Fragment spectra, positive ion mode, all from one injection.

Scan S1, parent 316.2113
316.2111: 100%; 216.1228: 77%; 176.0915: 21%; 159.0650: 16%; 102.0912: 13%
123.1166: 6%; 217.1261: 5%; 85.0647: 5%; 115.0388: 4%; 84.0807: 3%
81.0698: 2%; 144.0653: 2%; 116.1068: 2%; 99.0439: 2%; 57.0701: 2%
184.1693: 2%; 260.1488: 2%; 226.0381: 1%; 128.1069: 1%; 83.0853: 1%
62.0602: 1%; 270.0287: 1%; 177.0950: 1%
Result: [M+H]+ of C16H29NO5; best candidate, uncertain: COC(=O)CCC(=O)OCCN1C(C)(C)CC(O)CC1(C)C. RT 1.0 min.
Structure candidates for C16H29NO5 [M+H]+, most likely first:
- 0.66 COC(=O)CCC(=O)OCCN1C(C)(C)CC(O)CC1(C)C
- 0.06 C=C(CC(=O)OC)OOCCN1C(C)(C)CC(O)CC1(C)C
- 0.03 COC(=O)CCC(=O)OCCN1C(C)(C)CCC(O)C1(C)C
- 0.25 none of these
Peaks:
- 316.2111 C16H30NO5+ (precursor)
- 216.1228 C10H18NO4+
- 176.0915 C7H14NO4+
- 159.0650 C7H11O4+
- 123.1166 C9H15+
- 115.0388 C5H7O3+
- 102.0912 C5H12NO+
- 85.0647 C5H9O+
- 84.0807 C5H10N+

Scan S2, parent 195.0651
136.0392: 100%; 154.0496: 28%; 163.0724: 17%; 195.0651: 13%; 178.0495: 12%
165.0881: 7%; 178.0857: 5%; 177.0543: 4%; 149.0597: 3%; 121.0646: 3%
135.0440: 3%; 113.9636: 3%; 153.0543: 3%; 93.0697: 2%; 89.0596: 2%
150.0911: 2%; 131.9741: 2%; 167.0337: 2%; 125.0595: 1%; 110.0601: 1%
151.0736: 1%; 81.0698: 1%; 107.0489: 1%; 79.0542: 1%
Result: Likely formula C10H10O4 ([M+H]+, ion C10H11O4+). Some main peaks are unassigned, so the spectrum may be mixed. RT 1.0 min.

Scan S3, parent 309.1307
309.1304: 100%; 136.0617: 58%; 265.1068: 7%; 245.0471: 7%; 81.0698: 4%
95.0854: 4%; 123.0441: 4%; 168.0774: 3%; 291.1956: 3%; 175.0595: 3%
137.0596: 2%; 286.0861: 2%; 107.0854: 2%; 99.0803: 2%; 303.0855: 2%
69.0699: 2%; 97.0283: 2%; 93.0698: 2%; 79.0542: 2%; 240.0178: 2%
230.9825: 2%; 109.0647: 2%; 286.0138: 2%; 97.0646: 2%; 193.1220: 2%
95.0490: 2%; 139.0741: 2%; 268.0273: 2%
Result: Ion formula probably C14H22NaO6+. This spectrum alone may not be enough to confirm it. RT 1.0 min.

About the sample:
Species: Alternaria
Instrument: Q Exactive
Study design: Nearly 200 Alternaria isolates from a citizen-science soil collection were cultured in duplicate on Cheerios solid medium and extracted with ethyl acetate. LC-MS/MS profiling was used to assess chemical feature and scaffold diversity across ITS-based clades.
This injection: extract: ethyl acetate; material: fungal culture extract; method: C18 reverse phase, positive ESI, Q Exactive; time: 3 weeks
Study: Chemical and Genetic Fungal Diversity
